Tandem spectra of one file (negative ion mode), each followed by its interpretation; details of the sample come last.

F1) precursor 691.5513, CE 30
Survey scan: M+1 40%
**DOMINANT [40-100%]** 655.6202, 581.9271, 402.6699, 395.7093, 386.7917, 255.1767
Likely inorganic or metal-containing ion. (p = 0.65). It comes off at 17.1 min.

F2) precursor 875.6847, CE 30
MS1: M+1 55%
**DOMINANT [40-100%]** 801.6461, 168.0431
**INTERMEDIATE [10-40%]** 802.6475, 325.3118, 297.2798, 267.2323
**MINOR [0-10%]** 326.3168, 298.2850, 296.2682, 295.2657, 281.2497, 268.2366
Ion formula probably C48H96N2O9P-. It comes off at 17.1 min.

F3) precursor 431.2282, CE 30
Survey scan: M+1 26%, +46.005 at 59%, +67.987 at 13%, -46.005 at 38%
**DOMINANT [40-100%]** 59.0140 [C2H3O2-]
**INTERMEDIATE [10-40%]** 143.0718 [C7H11O3-], 74.8982, 60.9630
Ion formula probably C21H35O9-. A better scan would help confirm this. (p = 0.88). It comes off at 17.1 min.

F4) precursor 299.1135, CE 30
**DOMINANT [40-100%]** 217.0031, 87.0085 [C3H3O3-], 59.0138 [C2H3O2-]
Ion formula probably C14H19O7-. A better scan would help confirm this. (p = 0.70) The spectrum may be mixed. It comes off at 17.1 min.

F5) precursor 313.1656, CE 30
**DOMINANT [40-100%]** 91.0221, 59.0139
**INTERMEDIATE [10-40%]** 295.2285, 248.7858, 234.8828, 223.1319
Ion formula probably C16H25O6-. A better scan would help confirm this. The spectrum may be mixed. It comes off at 17.1 min.

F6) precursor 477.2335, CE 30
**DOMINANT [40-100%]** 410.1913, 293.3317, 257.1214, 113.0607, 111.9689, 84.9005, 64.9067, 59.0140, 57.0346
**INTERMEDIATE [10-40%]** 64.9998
Ion formula probably C22H37O11-. Some main peaks are unassigned, so the spectrum may be mixed. The spectrum may be mixed. It comes off at 17.1 min.

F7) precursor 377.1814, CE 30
**DOMINANT [40-100%]** 340.3393, 131.0145, 103.0026, 59.0138 [C2H3O2-]
Ion formula probably C17H29O9-. A better scan would help confirm this. (p = 0.71) The spectrum may be mixed. It comes off at 17.1 min.

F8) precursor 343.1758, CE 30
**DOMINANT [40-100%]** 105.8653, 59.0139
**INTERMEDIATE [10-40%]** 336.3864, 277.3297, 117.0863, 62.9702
Ion formula probably C17H27O7-. Some main peaks are unassigned, so the spectrum may be mixed. The spectrum may be mixed. It comes off at 17.1 min.

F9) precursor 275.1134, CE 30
**DOMINANT [40-100%]** 119.1482, 87.0087 [C3H3O3-], 59.0139 [C2H3O2-]
Ion formula probably C12H19O7-. (p = 0.85) The spectrum may be mixed. It comes off at 17.1 min.

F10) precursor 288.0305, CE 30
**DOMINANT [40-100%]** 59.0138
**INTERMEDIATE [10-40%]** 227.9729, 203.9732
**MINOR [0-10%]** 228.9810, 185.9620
Formula candidates: C11H12Cl2N3O2- (score 0.10, explains 77%). The spectrum may be mixed. It comes off at 17.1 min.

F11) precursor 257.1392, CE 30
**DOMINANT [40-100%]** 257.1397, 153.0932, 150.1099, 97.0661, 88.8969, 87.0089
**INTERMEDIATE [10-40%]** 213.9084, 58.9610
Ion formula C13H21O5-; adduct and structure open. A better scan would help confirm this. The spectrum may be mixed. It comes off at 17.1 min.

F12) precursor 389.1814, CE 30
**DOMINANT [40-100%]** 59.0138 [C2H3O2-]
Ion formula probably C18H29O9-. (p = 0.85) The spectrum may be mixed. It comes off at 17.1 min.

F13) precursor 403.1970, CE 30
**DOMINANT [40-100%]** 97.0658 [C6H9O-], 87.0088 [C3H3O3-], 59.0138 [C2H3O2-]
**INTERMEDIATE [10-40%]** 73.0296 [C3H5O2-]
Ion formula probably C19H31O9-. (p = 0.90) The spectrum may be mixed. It comes off at 17.1 min.

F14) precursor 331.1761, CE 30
**DOMINANT [40-100%]** 59.0138 [C2H3O2-]
**INTERMEDIATE [10-40%]** 331.1762 [C16H27O7- (precursor)], 232.7476, 188.9786
Ion formula C16H27O7-; adduct and structure open. A better scan would help confirm this. (p = 0.96) The spectrum may be mixed. It comes off at 17.1 min.

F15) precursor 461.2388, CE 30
**DOMINANT [40-100%]** 113.0608 [C6H9O2-], 59.0139 [C2H3O2-]
**INTERMEDIATE [10-40%]** 420.0100, 232.9139, 143.1871, 53.9832
Ion formula probably C22H37O10-. A better scan would help confirm this. (p = 0.88) The spectrum may be mixed. It comes off at 17.1 min.

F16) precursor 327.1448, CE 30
**DOMINANT [40-100%]** 309.2482, 159.0890, 87.0092 [C3H3O3-], 59.0140 [C2H3O2-]
Ion formula probably C16H23O7-. (p = 0.60) The spectrum may be mixed. It comes off at 17.1 min.

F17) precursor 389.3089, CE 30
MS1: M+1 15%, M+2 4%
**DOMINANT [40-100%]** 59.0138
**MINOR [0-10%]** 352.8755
Formula candidates: C22H45O3S- (score 0.47, explains 67%). It comes off at 17.1 min.

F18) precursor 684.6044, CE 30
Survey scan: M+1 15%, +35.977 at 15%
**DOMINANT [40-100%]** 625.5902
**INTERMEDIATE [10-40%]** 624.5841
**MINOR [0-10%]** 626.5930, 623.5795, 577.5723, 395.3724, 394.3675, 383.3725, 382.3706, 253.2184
Ion formula probably C41H80NO6-. What was isolated is the M+2 isotope of that ion. It comes off at 17.1 min.

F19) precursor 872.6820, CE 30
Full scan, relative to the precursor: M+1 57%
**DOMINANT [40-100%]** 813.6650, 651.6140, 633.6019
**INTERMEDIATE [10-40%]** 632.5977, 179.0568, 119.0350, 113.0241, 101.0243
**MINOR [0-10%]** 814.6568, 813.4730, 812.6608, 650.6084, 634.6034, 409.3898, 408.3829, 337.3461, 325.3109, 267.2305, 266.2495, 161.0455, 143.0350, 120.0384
Ion formula probably C49H94NO11-. It comes off at 17.1 min.

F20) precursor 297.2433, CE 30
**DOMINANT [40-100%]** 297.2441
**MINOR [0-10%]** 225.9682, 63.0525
Ion formula probably C18H33O3-. A better scan would help confirm this. The spectrum may be mixed. It comes off at 17.1 min.

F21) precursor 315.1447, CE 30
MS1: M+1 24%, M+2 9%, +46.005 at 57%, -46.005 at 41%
**DOMINANT [40-100%]** 315.1438 [C15H23O7- (precursor)], 87.0090 [C3H3O3-], 59.0139 [C2H3O2-]
**INTERMEDIATE [10-40%]** 237.0709
Ion formula probably C15H23O7-. A better scan would help confirm this. (p = 0.82). It comes off at 17.2 min.

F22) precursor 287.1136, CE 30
**DOMINANT [40-100%]** 59.0138 [C2H3O2-]
**INTERMEDIATE [10-40%]** 227.9725
**MINOR [0-10%]** 287.1150 [C13H19O7- (precursor)], 228.9823, 203.9737, 185.9628
Ion formula probably C13H19O7-. Another ion of the same compound would help confirm this. (p = 0.51). It comes off at 17.2 min.

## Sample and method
Mass spectrometer: Thermo Orbitrap ID-X Tribrid
Run type: pooled QC
Method: negative mode lipidomics, C18
This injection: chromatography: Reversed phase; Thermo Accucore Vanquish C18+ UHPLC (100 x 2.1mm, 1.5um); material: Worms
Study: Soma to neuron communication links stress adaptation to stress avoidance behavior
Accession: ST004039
